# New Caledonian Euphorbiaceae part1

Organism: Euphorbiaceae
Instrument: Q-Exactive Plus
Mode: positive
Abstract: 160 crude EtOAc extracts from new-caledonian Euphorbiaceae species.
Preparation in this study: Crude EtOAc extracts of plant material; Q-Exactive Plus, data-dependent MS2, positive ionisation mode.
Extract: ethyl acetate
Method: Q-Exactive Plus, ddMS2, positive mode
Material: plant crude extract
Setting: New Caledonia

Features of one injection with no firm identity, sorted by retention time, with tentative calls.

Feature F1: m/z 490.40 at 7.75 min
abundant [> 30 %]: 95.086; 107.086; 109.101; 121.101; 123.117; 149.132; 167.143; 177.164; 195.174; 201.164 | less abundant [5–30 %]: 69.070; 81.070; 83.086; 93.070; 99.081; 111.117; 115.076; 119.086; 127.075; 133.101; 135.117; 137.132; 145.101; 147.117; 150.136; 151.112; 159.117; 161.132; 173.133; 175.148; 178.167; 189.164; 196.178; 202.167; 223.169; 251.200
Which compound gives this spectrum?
Small ions: 173.133 C13H17+, 167.143 C11H19O+, 161.132 C12H17+, 151.112 C10H15O+, 149.132 C11H17+, 137.132 C10H17+, 127.075 C7H11O2+, 123.117 C9H15+, 119.086 C9H11+, 115.076 C6H11O2+, 111.117 C8H15+, 109.101 C8H13+, 107.086 C8H11+, 99.081 C6H11O+, 95.086 C7H11+, 93.070 C7H9+, 83.086 C6H11+, 81.070 C6H9+, 69.070 C5H9+.

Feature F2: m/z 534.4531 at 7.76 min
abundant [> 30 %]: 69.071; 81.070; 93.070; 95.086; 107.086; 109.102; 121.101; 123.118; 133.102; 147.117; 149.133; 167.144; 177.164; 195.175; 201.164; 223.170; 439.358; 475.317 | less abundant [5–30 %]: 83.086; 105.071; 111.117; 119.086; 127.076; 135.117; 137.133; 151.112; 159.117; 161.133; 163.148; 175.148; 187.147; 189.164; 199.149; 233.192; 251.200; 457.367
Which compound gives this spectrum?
Small ions: 167.144 C11H19O+, 163.148 C12H19+, 161.133 C12H17+, 151.112 C10H15O+, 149.133 C11H17+, 127.076 C7H11O2+, 123.118 C9H15+, 119.086 C9H11+, 111.117 C8H15+, 109.102 C8H13+, 107.086 C8H11+, 95.086 C7H11+, 93.070 C7H9+, 83.086 C6H11+, 81.070 C6H9+, 69.071 C5H9+.

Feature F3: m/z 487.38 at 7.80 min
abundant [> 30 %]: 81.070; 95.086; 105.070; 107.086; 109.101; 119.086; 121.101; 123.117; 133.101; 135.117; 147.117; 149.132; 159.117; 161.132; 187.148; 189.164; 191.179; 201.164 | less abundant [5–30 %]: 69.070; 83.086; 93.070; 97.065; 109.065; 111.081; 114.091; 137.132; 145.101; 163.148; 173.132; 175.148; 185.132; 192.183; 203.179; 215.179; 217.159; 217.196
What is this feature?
Small ions: 173.132 C13H17+, 163.148 C12H19+, 161.132 C12H17+, 149.132 C11H17+, 137.132 C10H17+, 123.117 C9H15+, 119.086 C9H11+, 114.091 C6H12NO+, 111.081 C7H11O+, 109.101 C8H13+, 109.065 C7H9O+, 107.086 C8H11+, 105.070 C8H9+, 97.065 C6H9O+, 95.086 C7H11+, 93.070 C7H9+, 83.086 C6H11+, 81.070 C6H9+, 69.070 C5H9+.
